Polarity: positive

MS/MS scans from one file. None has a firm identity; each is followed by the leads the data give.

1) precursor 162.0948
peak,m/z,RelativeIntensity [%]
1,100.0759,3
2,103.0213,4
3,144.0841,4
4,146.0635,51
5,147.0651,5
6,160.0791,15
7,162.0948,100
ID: Tentative composition C7H16NOS+.
Peak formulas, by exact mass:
  162.0948 = C7H16NOS+ (precursor)
  146.0635 = C6H12NOS+ (loss of CH4)
  144.0841 = C7H14NS+ (loss of H2O)
  103.0213 = C4H7OS+ (loss of C3H9N)
  100.0759 = C5H10NO+ (loss of C2H6S)

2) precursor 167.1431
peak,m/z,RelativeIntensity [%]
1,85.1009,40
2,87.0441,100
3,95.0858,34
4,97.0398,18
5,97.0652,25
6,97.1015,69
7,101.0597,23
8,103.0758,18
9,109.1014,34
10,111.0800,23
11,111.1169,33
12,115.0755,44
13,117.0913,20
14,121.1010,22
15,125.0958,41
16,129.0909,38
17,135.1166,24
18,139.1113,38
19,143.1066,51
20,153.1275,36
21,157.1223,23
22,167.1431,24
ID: Ion formula C11H19O+; adduct and structure open.
Peak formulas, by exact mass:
  167.1431 = C11H19O+ (precursor)
  153.1275 = C10H17O+ (loss of CH2)
  139.1113 = C9H15O+ (loss of C2H4)
  135.1166 = C10H15+ (loss of CH4O)
  125.0958 = C8H13O+ (loss of C3H6)
  121.1010 = C9H13+ (loss of C2H6O)
  111.1169 = C8H15+ (loss of C3H4O)
  111.0800 = C7H11O+ (loss of C4H8)
  109.1014 = C8H13+ (loss of C3H6O)
  97.1015 = C7H13+ (loss of C4H6O)
  97.0652 = C6H9O+ (loss of C5H10)
  95.0858 = C7H11+ (loss of C4H8O)
  85.1009 = C6H13+ (loss of C5H6O)

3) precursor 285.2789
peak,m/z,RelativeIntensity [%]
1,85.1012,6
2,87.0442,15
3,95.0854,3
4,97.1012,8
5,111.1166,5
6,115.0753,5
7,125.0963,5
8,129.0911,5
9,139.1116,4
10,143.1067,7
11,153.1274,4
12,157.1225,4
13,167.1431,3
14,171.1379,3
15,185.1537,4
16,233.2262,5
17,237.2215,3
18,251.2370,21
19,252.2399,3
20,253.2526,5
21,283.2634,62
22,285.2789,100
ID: Likely formula C18H36O2 ([M+H]+, ion C18H37O2+).

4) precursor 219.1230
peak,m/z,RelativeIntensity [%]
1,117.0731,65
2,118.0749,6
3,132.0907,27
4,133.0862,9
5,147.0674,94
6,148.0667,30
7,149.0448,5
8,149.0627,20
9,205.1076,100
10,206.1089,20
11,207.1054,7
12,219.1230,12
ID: Reads as aluminium adduct ion (AlC9H22NOS+).

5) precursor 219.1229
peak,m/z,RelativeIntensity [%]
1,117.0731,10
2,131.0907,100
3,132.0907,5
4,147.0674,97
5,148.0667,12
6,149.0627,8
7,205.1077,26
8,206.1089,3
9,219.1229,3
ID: Reads as aluminium adduct ion (AlC9H22NOS+).

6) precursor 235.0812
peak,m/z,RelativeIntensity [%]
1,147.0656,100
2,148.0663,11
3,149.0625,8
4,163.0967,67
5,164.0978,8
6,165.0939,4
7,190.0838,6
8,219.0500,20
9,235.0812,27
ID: Reads as siloxane background ion.

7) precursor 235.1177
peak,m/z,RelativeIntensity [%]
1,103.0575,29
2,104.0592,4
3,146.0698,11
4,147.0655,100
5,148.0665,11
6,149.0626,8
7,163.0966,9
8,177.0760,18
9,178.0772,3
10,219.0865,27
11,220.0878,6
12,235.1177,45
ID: Reads as siloxane background ion.

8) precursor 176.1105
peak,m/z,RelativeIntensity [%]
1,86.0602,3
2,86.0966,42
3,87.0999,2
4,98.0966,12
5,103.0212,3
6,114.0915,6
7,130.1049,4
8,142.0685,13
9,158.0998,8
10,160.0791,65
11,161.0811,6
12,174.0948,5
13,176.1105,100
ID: Likely formula C8H17NOS ([M+H]+, ion C8H18NOS+).
Peak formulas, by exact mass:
  176.1105 = C8H18NOS+ (precursor)
  160.0791 = C7H14NOS+ (loss of CH4)
  158.0998 = C8H16NS+ (loss of H2O)
  142.0685 = C7H12NS+ (loss of CH6O)
  114.0915 = C6H12NO+ (loss of C2H6S)
  103.0212 = C4H7OS+ (loss of C4H11N)
  98.0966 = C6H12N+ (loss of C2H6OS)
  86.0966 = C5H12N+ (loss of C3H6OS)
  86.0602 = C4H8NO+ (loss of C4H10S)

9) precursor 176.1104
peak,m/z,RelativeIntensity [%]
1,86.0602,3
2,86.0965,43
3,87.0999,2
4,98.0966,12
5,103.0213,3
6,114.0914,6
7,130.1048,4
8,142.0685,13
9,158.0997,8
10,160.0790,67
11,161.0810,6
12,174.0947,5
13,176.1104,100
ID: Likely formula C8H17NOS ([M+H]+, ion C8H18NOS+).
Peak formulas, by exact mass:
  176.1104 = C8H18NOS+ (precursor)
  160.0790 = C7H14NOS+ (loss of CH4)
  158.0997 = C8H16NS+ (loss of H2O)
  142.0685 = C7H12NS+ (loss of CH6O)
  114.0914 = C6H12NO+ (loss of C2H6S)
  103.0213 = C4H7OS+ (loss of C4H11N)
  98.0966 = C6H12N+ (loss of C2H6OS)
  86.0965 = C5H12N+ (loss of C3H6OS)
  86.0602 = C4H8NO+ (loss of C4H10S)

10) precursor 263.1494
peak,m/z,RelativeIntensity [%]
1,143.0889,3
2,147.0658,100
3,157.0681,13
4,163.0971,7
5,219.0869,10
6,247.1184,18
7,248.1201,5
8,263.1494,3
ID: Reads as siloxane background ion.

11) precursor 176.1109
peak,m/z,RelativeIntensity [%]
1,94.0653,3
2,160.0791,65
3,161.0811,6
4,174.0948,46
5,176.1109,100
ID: Tentative composition C8H18NOS+.
Peak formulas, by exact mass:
  176.1109 = C8H18NOS+ (precursor)
  160.0791 = C7H14NOS+ (loss of CH4)
  94.0653 = C6H8N+ (loss of C2H10OS)

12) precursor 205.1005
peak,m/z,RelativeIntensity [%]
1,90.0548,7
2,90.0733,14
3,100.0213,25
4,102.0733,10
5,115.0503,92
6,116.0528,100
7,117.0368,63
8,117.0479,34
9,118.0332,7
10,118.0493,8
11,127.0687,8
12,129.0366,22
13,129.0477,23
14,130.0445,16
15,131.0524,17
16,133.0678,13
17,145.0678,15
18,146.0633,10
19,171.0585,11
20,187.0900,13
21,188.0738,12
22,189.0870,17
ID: Tentative composition C8H17N2O2S+.
Peak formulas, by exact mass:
  188.0738 = C8H14NO2S+ (loss of NH3)
  187.0900 = C8H15N2OS+ (loss of H2O)
  171.0585 = C7H11N2OS+ (loss of CH6O)
  146.0633 = C6H12NOS+ (loss of C2H5NO)
  145.0678 = C7H13OS+ (loss of CH4N2O)
  133.0678 = C6H13OS+ (loss of C2H4N2O)
  131.0524 = C6H11OS+ (loss of C2H6N2O)
  129.0477 = C5H9N2S+ (loss of C3H8O2)
  129.0366 = C6H9OS+ (loss of C2H8N2O)
  118.0332 = C4H8NOS+ (loss of C4H9NO)
  117.0479 = C4H9N2S+ (loss of C4H8O2)
  117.0368 = C5H9OS+ (loss of C3H8N2O)
  116.0528 = C5H10NS+ (loss of C3H7NO2)
  115.0503 = C4H7N2O2+ (loss of C4H10S)
  100.0213 = C4H6NS+ (loss of C4H11NO2)
  90.0548 = C3H8NO2+ (loss of C5H9NS)

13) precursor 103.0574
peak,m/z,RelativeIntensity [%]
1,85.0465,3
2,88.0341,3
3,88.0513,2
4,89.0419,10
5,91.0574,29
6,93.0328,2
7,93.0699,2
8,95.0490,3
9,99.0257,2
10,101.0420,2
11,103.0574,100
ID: Tentative composition C5H11S+.
Structure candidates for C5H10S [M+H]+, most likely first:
  C=C(C)S(=C)C (16%)
  2-ethylsulfanylprop-1-ene, C=C(C)SCC (11%)
  other (73%)
Peak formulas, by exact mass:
  103.0574 = C5H11S+ (precursor)
  89.0419 = C4H9S+ (loss of CH2)

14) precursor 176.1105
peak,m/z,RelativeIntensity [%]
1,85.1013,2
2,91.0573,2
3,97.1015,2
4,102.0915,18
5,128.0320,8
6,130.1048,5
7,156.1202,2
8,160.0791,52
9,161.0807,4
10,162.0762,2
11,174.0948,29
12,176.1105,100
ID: Likely formula C8H17NOS ([M+H]+, ion C8H18NOS+).
Peak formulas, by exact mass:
  176.1105 = C8H18NOS+ (precursor)
  160.0791 = C7H14NOS+ (loss of CH4)
  102.0915 = C5H12NO+ (loss of C3H6S)
  91.0573 = C4H11S+ (loss of C4H7NO)

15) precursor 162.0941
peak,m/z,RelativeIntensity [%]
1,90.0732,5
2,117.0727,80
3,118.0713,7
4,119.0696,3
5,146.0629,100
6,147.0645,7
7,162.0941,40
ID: Tentative composition C7H16NOS+.
Peak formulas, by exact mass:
  162.0941 = C7H16NOS+ (precursor)
  146.0629 = C6H12NOS+ (loss of CH4)
  117.0727 = C6H13S+ (loss of CH3NO)

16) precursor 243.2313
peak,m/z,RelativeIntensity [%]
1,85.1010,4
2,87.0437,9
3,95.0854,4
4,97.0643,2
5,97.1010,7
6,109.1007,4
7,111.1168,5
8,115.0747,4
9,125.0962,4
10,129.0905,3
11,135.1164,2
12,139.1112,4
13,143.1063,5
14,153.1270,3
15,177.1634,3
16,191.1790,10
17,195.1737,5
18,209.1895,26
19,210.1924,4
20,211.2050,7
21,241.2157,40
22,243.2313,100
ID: Likely formula C15H30O2 ([M+H]+, ion C15H31O2+).
Structure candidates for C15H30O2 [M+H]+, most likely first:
  Methyl tetradecanoate, CCCCCCCCCCCCCC(=O)OC (10%)
  other (90%)
Peak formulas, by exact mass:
  243.2313 = C15H31O2+ (precursor)
  211.2050 = C14H27O+ (loss of CH4O)
  209.1895 = C14H25O+ (loss of CH6O)
  195.1737 = C13H23O+ (loss of C2H8O)
  191.1790 = C14H23+ (loss of CH8O2)
  177.1634 = C13H21+ (loss of C2H10O2)
  143.1063 = C8H15O2+ (loss of C7H16)
  129.0905 = C7H13O2+ (loss of C8H18)
  125.0962 = C8H13O+ (loss of C7H18O)
  115.0747 = C6H11O2+ (loss of C9H20)
  111.1168 = C8H15+ (loss of C7H16O2)
  109.1007 = C8H13+ (loss of C7H18O2)
  97.1010 = C7H13+ (loss of C8H18O2)
  97.0643 = C6H9O+ (loss of C9H22O)
  95.0854 = C7H11+ (loss of C8H20O2)
  87.0437 = C4H7O2+ (loss of C11H24)
  85.1010 = C6H13+ (loss of C9H18O2)

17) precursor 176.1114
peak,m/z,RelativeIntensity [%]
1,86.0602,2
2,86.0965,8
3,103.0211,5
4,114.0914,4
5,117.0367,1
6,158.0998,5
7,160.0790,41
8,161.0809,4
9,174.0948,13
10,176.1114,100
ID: Likely formula C8H17NOS ([M+H]+, ion C8H18NOS+).
Peak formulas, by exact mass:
  176.1114 = C8H18NOS+ (precursor)
  160.0790 = C7H14NOS+ (loss of CH4)
  158.0998 = C8H16NS+ (loss of H2O)
  114.0914 = C6H12NO+ (loss of C2H6S)
  103.0211 = C4H7OS+ (loss of C4H11N)
  86.0965 = C5H12N+ (loss of C3H6OS)
  86.0602 = C4H8NO+ (loss of C4H10S)

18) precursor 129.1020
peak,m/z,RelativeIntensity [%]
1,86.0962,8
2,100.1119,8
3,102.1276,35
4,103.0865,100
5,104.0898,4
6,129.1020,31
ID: Tentative composition C6H13N2O+.
Peak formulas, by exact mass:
  129.1020 = C6H13N2O+ (precursor)
  103.0865 = C4H11N2O+ (loss of C2H2)
  86.0962 = C5H12N+ (loss of HNCO)

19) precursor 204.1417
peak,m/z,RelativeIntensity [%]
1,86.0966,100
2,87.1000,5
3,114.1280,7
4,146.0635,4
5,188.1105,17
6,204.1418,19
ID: Tentative composition C10H22NOS+.
Peak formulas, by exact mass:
  204.1418 = C10H22NOS+ (precursor)
  188.1105 = C9H18NOS+ (loss of CH4)
  146.0635 = C6H12NOS+ (loss of C4H10)
  114.1280 = C7H16N+ (loss of C3H6OS)
  86.0966 = C5H12N+ (loss of C5H10OS)

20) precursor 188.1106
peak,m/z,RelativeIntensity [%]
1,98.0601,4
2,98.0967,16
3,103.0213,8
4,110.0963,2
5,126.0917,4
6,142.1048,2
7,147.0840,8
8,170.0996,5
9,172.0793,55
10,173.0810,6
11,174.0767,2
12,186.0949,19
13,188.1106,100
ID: Likely formula C9H17NOS ([M+H]+, ion C9H18NOS+).
Structure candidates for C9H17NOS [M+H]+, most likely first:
  Molinate, CCSC(=O)N1CCCCCC1 (12%)
  other (88%)
Peak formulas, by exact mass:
  188.1106 = C9H18NOS+ (precursor)
  172.0793 = C8H14NOS+ (loss of CH4)
  170.0996 = C9H16NS+ (loss of H2O)
  147.0840 = C7H15OS+ (loss of C2H3N)
  126.0917 = C7H12NO+ (loss of C2H6S)
  103.0213 = C4H7OS+ (loss of C5H11N)
  98.0967 = C6H12N+ (loss of C3H6OS)
  98.0601 = C5H8NO+ (loss of C4H10S)

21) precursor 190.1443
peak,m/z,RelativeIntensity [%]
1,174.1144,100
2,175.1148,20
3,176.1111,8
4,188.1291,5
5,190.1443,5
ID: Tentative composition C9H20NO3+. Much of the strong signal is not assigned to this ion.

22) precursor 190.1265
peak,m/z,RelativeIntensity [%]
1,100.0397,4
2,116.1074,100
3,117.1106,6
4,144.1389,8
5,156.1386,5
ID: Likely formula C9H19NOS ([M+H]+, ion C9H20NOS+).
Peak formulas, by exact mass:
  156.1386 = C9H18NO+ (loss of H2S)
  144.1389 = C8H18NO+ (loss of CH2S)
  116.1074 = C6H14NO+ (loss of C3H6S)
